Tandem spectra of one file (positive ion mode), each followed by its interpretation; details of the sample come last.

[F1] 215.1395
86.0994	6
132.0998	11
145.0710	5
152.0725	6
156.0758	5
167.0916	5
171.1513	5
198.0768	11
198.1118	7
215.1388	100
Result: Tentative composition C10H19N2O3+. A better scan would help confirm this. Retention time: 0.5 min.

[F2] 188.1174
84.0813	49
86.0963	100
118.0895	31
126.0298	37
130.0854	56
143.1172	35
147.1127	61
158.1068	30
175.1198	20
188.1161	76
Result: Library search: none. No confident formula. Losses from the precursor: CH2O to 158.1068. Low-mass fragments fit 147.1127 C6H15N2O2+, 86.0963 C5H12N+, 84.0813 C5H10N+. Possible markers: 86.0963 (leucine or isoleucine immonium), 84.0813 (lysine or pipecolate immonium). Retention time: 0.7 min.

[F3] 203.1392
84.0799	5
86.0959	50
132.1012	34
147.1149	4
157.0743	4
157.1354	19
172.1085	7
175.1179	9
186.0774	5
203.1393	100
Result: Likely formula C9H18N2O3 ([M+H]+, ion C9H19N2O3+). Class: Carboxylic acids and derivatives. Estimated probability 0.88. Retention time: 0.7 min.
Peak formulas, by exact mass: m/z 84.0799 C5H10N+ (C4H9NO3 lost) | m/z 86.0959 C5H12N+ (C4H7NO3 lost) | m/z 132.1012 C6H14NO2+ (C3H5NO lost) | m/z 203.1393 precursor
Chance of each structure for C9H18N2O3 [M+H]+: Ala-Ile, CCC(C)C(NC(=O)C(C)N)C(=O)O: 0.20 | Ala-Leu, CC(C)CC(NC(=O)C(C)N)C(=O)O: 0.15 | H-Beta-Ala-Leu-OH, CC(C)CC(NC(=O)CCN)C(=O)O: 0.05 | not listed: 0.60

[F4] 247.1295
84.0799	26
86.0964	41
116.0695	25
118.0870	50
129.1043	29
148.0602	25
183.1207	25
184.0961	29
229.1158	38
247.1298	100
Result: Composition C10H19N2O5+; not identified further. A better scan would help confirm this. Retention time: 0.6 min.

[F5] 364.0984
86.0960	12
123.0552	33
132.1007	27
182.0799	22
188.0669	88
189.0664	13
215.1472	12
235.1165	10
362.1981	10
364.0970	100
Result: Likely formula C12H17N3O10 ([M+H]+, ion C12H18N3O10+). Class: Organooxygen compounds. A better scan would help confirm this. Estimated probability 0.88. Retention time: 0.6 min.
Peak formulas, by exact mass: m/z 86.0960 C5H12N+ | m/z 123.0552 C6H7N2O+ | m/z 188.0669 C6H10N3O4+ (C6H8O6 lost) | m/z 189.0664 C10H9N2O2+ (C2H9NO8 lost) | m/z 364.0970 precursor
Chance of each structure for C12H17N3O10 [M+H]+: O=C(O)C1OC(OCCn2c([N+](=O)[O-])cnc2CO)C(O)C(O)C1O: 0.19 | O=C(O)C1OC(OCc2ncc([N+](=O)[O-])n2CCO)C(O)C(O)C1O (in silico): 0.03 | not listed: 0.78

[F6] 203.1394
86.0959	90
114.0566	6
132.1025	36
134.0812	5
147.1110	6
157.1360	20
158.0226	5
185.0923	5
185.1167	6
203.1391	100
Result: Likely formula C9H18N2O3 ([M+H]+, ion C9H19N2O3+). Class: Carboxylic acids and derivatives. Estimated probability 0.83. Retention time: 0.7 min.
Peak formulas, by exact mass: m/z 86.0959 C5H12N+ (C4H7NO3 lost) | m/z 132.1025 C6H14NO2+ (C3H5NO lost) | m/z 134.0812 C5H12NO3+ (C4H7N lost) | m/z 203.1391 precursor
Chance of each structure for C9H18N2O3 [M+H]+: Ala-Ile, CCC(C)C(NC(=O)C(C)N)C(=O)O: 0.15 | H-Beta-Ala-Leu-OH, CC(C)CC(NC(=O)CCN)C(=O)O: 0.11 | Ala-Leu, CC(C)CC(NC(=O)C(C)N)C(=O)O: 0.10 | not listed: 0.64

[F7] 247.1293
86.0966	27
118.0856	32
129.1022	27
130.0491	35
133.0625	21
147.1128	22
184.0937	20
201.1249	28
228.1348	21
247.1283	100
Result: Likely formula C10H18N2O5 ([M+H]+, ion C10H19N2O5+). Retention time: 0.7 min.

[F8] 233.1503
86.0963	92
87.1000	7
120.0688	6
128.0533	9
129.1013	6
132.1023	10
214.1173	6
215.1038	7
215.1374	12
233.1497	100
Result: Tentative composition C10H21N2O4+. Class: Carboxylic acids and derivatives. Estimated probability 0.60. Retention time: 0.7 min.
Peak formulas, by exact mass: m/z 86.0963 C5H12N+ (C5H9NO4 lost) | m/z 129.1013 C6H13N2O+ (C4H8O3 lost) | m/z 132.1023 C6H14NO2+ (C4H7NO2 lost) | m/z 233.1497 precursor

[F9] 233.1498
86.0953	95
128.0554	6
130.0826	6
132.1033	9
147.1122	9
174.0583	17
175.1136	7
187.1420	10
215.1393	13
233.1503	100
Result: Likely formula C10H20N2O4 ([M+H]+, ion C10H21N2O4+). Retention time: 0.6 min.

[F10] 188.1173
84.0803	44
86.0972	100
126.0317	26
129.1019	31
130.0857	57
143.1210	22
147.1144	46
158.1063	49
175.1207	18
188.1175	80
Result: Tentative composition C11H14N3+. May be an in-source fragment. Retention time: 0.7 min.

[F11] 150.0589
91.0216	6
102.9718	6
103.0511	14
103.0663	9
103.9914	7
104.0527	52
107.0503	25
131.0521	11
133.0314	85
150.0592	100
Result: Likely Methionine, CSCCC(N)C(=O)O (C5H11NO2S, [M+H]+). Class: Carboxylic acids and derivatives. A better scan would help confirm this. Estimated probability 0.79. Retention time: 0.6 min.
Peak formulas, by exact mass: m/z 91.0216 C3H7OS+ (C2H5NO lost) | m/z 104.0527 C4H10NS+ (CH2O2 lost) | m/z 133.0314 C5H9O2S+ (NH3 lost) | m/z 150.0592 precursor
Chance of each structure for C5H11NO2S [M+H]+: Methionine, CSCCC(N)C(=O)O: 0.79 | not listed: 0.21

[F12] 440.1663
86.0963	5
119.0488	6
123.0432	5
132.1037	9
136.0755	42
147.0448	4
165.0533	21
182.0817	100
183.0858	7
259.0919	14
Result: [M+H]+ of C19H25N3O9; a weak lead is Glu-Glu-Tyr, NC(CCC(=O)O)C(=O)NC(CCC(=O)O)C(=O)NC(Cc1ccc(O)cc1)C(=O)O or something close to it. Estimated probability 0.52. Retention time: 0.6 min.
Peak formulas, by exact mass: m/z 86.0963 C5H12N+ | m/z 119.0488 C8H7O+ | m/z 123.0432 C7H7O2+ | m/z 136.0755 C8H10NO+ | m/z 147.0448 C9H7O2+ | m/z 165.0533 C7H7N3O2+• | m/z 182.0817 C9H12NO3+ | m/z 259.0919 C10H15N2O6+ (C9H11NO3 lost)
Chance of each structure for C19H25N3O9 [M+H]+: Glu-Glu-Tyr, NC(CCC(=O)O)C(=O)NC(CCC(=O)O)C(=O)NC(Cc1ccc(O)cc1)C(=O)O: 0.41 | Glu-Tyr-Glu, NC(CCC(=O)O)C(=O)NC(Cc1ccc(O)cc1)C(=O)NC(CCC(=O)O)C(=O)O: 0.03 | not listed: 0.56

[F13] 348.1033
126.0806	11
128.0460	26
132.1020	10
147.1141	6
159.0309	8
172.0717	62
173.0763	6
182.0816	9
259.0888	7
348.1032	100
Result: Likely formula C12H17N3O9 ([M+H]+, ion C12H18N3O9+). Estimated probability 0.71. Retention time: 0.6 min.
Peak formulas, by exact mass: m/z 128.0460 C4H6N3O2+ | m/z 132.1020 C6H14NO2+ | m/z 159.0309 C9H5NO2+• | m/z 172.0717 C6H10N3O3+ (C6H8O6 lost) | m/z 182.0816 C9H12NO3+ (C3H6N2O6 lost) | m/z 348.1032 precursor
Chance of each structure for C12H17N3O9 [M+H]+: Cc1ncc([N+](=O)[O-])n1CCOC1OC(C(=O)O)C(O)C(O)C1O: 0.38 | Cc1nc([N+](=O)[O-])cn1CCOC1OC(C(=O)O)C(O)C(O)C1O (in silico): 0.05 | not listed: 0.57

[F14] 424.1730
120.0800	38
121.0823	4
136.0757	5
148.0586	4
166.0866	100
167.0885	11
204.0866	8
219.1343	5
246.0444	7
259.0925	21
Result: [M+H]+ of C19H25N3O8; a weak lead is Glu-Glu-Phe, NC(CCC(=O)O)C(=O)NC(CCC(=O)O)C(=O)NC(Cc1ccccc1)C(=O)O or something close to it. Estimated probability 0.51. Retention time: 0.7 min.
Peak formulas, by exact mass: m/z 120.0800 C8H10N+ | m/z 136.0757 C8H10NO+ | m/z 166.0866 C9H12NO2+ | m/z 204.0866 C8H14NO5+ | m/z 219.1343 C9H19N2O4+ | m/z 259.0925 C10H15N2O6+ (C9H11NO2 lost)
Chance of each structure for C19H25N3O8 [M+H]+: Glu-Glu-Phe, NC(CCC(=O)O)C(=O)NC(CCC(=O)O)C(=O)NC(Cc1ccccc1)C(=O)O: 0.18 | not listed: 0.82

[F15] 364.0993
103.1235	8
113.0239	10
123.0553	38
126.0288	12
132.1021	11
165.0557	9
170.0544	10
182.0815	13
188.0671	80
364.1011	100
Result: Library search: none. No confident formula. Losses from the precursor: C6H8O6 to 188.0671. Low-mass fragments fit 132.1021 C6H14NO2+, 123.0553 C6H7N2O+, 113.0239 C5H5O3+, 103.1235 C5H15N2+. Retention time: 0.5 min.

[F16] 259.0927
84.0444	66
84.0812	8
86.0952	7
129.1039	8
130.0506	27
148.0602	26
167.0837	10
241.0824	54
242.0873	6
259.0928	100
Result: [M+H-H2O]+ of C10H16N2O7; a weak lead is Glu-glu, NC(CCC(=O)O)C(=O)NC(CCC(=O)O)C(=O)O or something close to it. Class: Carboxylic acids and derivatives. Estimated probability 0.50. Retention time: 0.6 min.
Peak formulas, by exact mass: m/z 84.0444 C4H6NO+ (C6H9NO5 lost) | m/z 84.0812 C5H10N+ (C5H5NO6 lost) | m/z 130.0506 C5H8NO3+ (C5H7NO3 lost) | m/z 148.0602 C5H10NO4+ (C5H5NO2 lost) | m/z 241.0824 C10H13N2O5+ (H2O lost) | m/z 259.0928 precursor
Chance of each structure: Glu-glu, NC(CCC(=O)O)C(=O)NC(CCC(=O)O)C(=O)O as [M+H-H2O]+: 0.50 | PyroGlu-Glu, O=C(O)CCC(NC(=O)C1CCC(=O)N1)C(=O)O as [M+H]+: 0.17 | .gamma.-Glutamyl-L-glutamic Acid, NC(CCC(=O)NC(CCC(=O)O)C(=O)O)C(=O)O as [M+H-H2O]+: 0.08 | not listed: 0.25

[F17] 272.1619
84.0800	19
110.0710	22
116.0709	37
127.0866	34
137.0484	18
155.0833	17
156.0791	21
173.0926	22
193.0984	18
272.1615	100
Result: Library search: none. No confident formula. Low-mass fragments fit 127.0866 C6H11N2O+, 116.0709 C5H10NO2+, 110.0710 C5H8N3+, 84.0800 C5H10N+. Possible markers: 110.0710 (histidine immonium), 84.0800 (lysine or pipecolate immonium). Retention time: 0.7 min.

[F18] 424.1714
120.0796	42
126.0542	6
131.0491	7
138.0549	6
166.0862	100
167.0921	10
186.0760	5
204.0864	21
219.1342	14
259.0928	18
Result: [M+H]+ of C19H25N3O8; a weak lead is Glu-Glu-Phe, NC(CCC(=O)O)C(=O)NC(CCC(=O)O)C(=O)NC(Cc1ccccc1)C(=O)O or something close to it. Estimated probability 0.51. Retention time: 0.7 min.
Peak formulas, by exact mass: m/z 126.0542 C6H8NO2+ | m/z 131.0491 C9H7O+ | m/z 138.0549 C7H8NO2+ | m/z 166.0862 C9H12NO2+ | m/z 186.0760 C8H12NO4+ | m/z 204.0864 C8H14NO5+ | m/z 219.1342 C9H19N2O4+ | m/z 259.0928 C10H15N2O6+ (C9H11NO2 lost)
Chance of each structure for C19H25N3O8 [M+H]+: Glu-Glu-Phe, NC(CCC(=O)O)C(=O)NC(CCC(=O)O)C(=O)NC(Cc1ccccc1)C(=O)O: 0.18 | not listed: 0.82

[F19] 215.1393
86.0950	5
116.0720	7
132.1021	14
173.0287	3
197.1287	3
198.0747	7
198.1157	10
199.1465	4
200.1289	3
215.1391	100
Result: Likely formula C10H18N2O3 ([M+H]+, ion C10H19N2O3+). Retention time: 0.6 min.

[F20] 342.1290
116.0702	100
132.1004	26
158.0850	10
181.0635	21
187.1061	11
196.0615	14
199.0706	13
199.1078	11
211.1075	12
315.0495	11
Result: Likely formula C14H19N3O7 ([M+H]+, ion C14H20N3O7+). A better scan would help confirm this. Estimated probability 0.73. Retention time: 0.7 min.
Peak formulas, by exact mass: m/z 116.0702 C5H10NO2+ | m/z 181.0635 C11H7N3+• | m/z 199.0706 C8H11N2O4+ (C6H9NO3 lost) | m/z 199.1078 C9H15N2O3+ (C5H5NO4 lost) | m/z 211.1075 C10H15N2O3+ (C4H5NO4 lost)

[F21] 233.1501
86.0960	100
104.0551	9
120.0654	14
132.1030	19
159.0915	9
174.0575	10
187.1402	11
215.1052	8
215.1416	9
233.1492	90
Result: Likely formula C10H20N2O4 ([M+H]+, ion C10H21N2O4+). Class: Carboxylic acids and derivatives. Estimated probability 0.82. Retention time: 0.6 min.
Peak formulas, by exact mass: m/z 86.0960 C5H12N+ (C5H9NO4 lost) | m/z 120.0654 C4H10NO3+ (C6H11NO lost) | m/z 233.1492 precursor

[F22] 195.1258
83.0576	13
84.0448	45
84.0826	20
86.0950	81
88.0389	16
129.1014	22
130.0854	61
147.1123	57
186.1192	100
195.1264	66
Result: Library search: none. No confident formula. Low-mass fragments fit 84.0448 C4H6NO+. Possible markers: 84.0448 (glutamate or glutamine fragment). Retention time: 0.7 min.

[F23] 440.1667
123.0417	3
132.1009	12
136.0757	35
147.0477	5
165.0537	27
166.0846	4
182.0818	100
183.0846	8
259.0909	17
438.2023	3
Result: [M+H]+ of C19H25N3O9; a weak lead is Glu-Glu-Tyr, NC(CCC(=O)O)C(=O)NC(CCC(=O)O)C(=O)NC(Cc1ccc(O)cc1)C(=O)O or something close to it. Estimated probability 0.52. Retention time: 0.6 min.
Peak formulas, by exact mass: m/z 132.1009 C6H14NO2+ | m/z 136.0757 C8H10NO+ | m/z 165.0537 C9H9O3+ | m/z 182.0818 C9H12NO3+
Chance of each structure for C19H25N3O9 [M+H]+: Glu-Glu-Tyr, NC(CCC(=O)O)C(=O)NC(CCC(=O)O)C(=O)NC(Cc1ccc(O)cc1)C(=O)O: 0.41 | Glu-Tyr-Glu, NC(CCC(=O)O)C(=O)NC(Cc1ccc(O)cc1)C(=O)NC(CCC(=O)O)C(=O)O: 0.03 | not listed: 0.56

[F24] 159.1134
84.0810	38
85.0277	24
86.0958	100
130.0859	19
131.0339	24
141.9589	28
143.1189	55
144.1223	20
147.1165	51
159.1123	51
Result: Composition C7H15N2O2+; not identified further. A better scan would help confirm this. Retention time: 0.7 min.

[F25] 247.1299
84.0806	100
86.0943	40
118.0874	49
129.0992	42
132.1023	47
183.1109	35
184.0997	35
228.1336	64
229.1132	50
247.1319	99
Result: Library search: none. No confident formula. Losses from the precursor: C5H7NO3 to 118.0874. Low-mass fragments fit 132.1023 C6H14NO2+, 84.0806 C5H10N+. Possible markers: 84.0806 (lysine or pipecolate immonium). Retention time: 0.5 min.

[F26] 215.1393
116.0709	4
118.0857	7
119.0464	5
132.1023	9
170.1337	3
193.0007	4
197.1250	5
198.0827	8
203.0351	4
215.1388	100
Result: Tentative composition C10H19N2O3+. Retention time: 0.6 min.

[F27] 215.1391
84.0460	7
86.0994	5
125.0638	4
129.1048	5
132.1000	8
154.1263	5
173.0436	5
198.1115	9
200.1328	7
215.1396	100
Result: Tentative composition C10H19N2O3+. Retention time: 0.5 min.

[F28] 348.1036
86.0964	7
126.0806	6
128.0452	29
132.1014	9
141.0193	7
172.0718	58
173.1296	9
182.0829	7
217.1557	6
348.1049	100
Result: Likely formula C12H17N3O9 ([M+H]+, ion C12H18N3O9+). Estimated probability 0.80. Retention time: 0.6 min.
Peak formulas, by exact mass: m/z 86.0964 C5H12N+ | m/z 128.0452 C4H6N3O2+ | m/z 132.1014 C6H14NO2+ | m/z 172.0718 C6H10N3O3+ (C6H8O6 lost) | m/z 348.1049 precursor
Chance of each structure for C12H17N3O9 [M+H]+: Cc1ncc([N+](=O)[O-])n1CCOC1OC(C(=O)O)C(O)C(O)C1O: 0.38 | Cc1nc([N+](=O)[O-])cn1CCOC1OC(C(=O)O)C(O)C(O)C1O (in silico): 0.06 | CCn1c([N+](=O)[O-])cnc1COC1OC(C(=O)O)C(O)C(O)C1O: 0.05 | not listed: 0.51

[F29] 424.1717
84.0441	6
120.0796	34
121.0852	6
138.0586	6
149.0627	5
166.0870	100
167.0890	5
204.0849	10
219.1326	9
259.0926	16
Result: [M+H]+ of C19H25N3O8; a weak lead is Glu-Glu-Phe, NC(CCC(=O)O)C(=O)NC(CCC(=O)O)C(=O)NC(Cc1ccccc1)C(=O)O or something close to it. Estimated probability 0.51. Retention time: 0.7 min.
Peak formulas, by exact mass: m/z 84.0441 C4H6NO+ | m/z 166.0870 C9H12NO2+ | m/z 259.0926 C10H15N2O6+ (C9H11NO2 lost)
Chance of each structure for C19H25N3O8 [M+H]+: Glu-Glu-Phe, NC(CCC(=O)O)C(=O)NC(CCC(=O)O)C(=O)NC(Cc1ccccc1)C(=O)O: 0.18 | not listed: 0.82

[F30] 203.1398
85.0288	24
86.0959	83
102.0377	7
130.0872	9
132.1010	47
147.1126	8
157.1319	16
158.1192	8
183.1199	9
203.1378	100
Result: Likely formula C9H18N2O3 ([M+H]+, ion C9H19N2O3+). Class: Carboxylic acids and derivatives. Estimated probability 0.80. Retention time: 0.5 min.
Peak formulas, by exact mass: m/z 85.0288 C4H5O2+ (C5H14N2O lost) | m/z 86.0959 C5H12N+ (C4H7NO3 lost) | m/z 132.1010 C6H14NO2+ (C3H5NO lost) | m/z 147.1126 C6H15N2O2+ (C3H4O lost) | m/z 203.1378 precursor
Chance of each structure for C9H18N2O3 [M+H]+: Ala-Ile, CCC(C)C(NC(=O)C(C)N)C(=O)O: 0.14 | Ala-Leu, CC(C)CC(NC(=O)C(C)N)C(=O)O: 0.13 | not listed: 0.73

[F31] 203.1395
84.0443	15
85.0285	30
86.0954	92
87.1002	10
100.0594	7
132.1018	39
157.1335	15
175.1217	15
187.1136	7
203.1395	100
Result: Likely formula C9H18N2O3 ([M+H]+, ion C9H19N2O3+). Class: Carboxylic acids and derivatives. Estimated probability 0.81. Retention time: 0.5 min.
Peak formulas, by exact mass: m/z 84.0443 C4H6NO+ (C5H13NO2 lost) | m/z 85.0285 C4H5O2+ (C5H14N2O lost) | m/z 86.0954 C5H12N+ (C4H7NO3 lost) | m/z 132.1018 C6H14NO2+ (C3H5NO lost) | m/z 157.1335 C8H17N2O+ (CH2O2 lost) | m/z 203.1395 precursor
Chance of each structure for C9H18N2O3 [M+H]+: Ala-Ile, CCC(C)C(NC(=O)C(C)N)C(=O)O: 0.08 | Ala-Leu, CC(C)CC(NC(=O)C(C)N)C(=O)O: 0.07 | H-Beta-Ala-Leu-OH, CC(C)CC(NC(=O)CCN)C(=O)O: 0.06 | not listed: 0.79

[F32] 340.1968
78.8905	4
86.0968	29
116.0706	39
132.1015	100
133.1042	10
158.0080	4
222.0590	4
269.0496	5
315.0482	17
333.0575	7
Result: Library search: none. Ranked ion formulas (unconfirmed): C14H30NO8+ 0.30. Low-mass fragments fit 116.0706 C5H10NO2+, 86.0968 C5H12N+. Possible markers: 86.0968 (leucine or isoleucine immonium). Retention time: 0.6 min.

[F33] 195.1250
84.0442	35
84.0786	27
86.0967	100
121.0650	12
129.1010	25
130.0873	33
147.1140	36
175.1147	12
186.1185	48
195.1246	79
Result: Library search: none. No confident formula. Low-mass fragments fit 121.0650 C8H9O+, 86.0967 C5H12N+, 84.0442 C4H6NO+. Possible markers: 86.0967 (leucine or isoleucine immonium), 84.0442 (glutamate or glutamine fragment). Retention time: 0.8 min.

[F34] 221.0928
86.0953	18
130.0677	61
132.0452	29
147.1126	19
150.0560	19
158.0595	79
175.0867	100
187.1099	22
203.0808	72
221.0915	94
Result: Composition C11H13N2O3+; not identified further. A better scan would help confirm this. Retention time: 0.7 min.

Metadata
Source: Mus musculus
Instrument: maXis
Study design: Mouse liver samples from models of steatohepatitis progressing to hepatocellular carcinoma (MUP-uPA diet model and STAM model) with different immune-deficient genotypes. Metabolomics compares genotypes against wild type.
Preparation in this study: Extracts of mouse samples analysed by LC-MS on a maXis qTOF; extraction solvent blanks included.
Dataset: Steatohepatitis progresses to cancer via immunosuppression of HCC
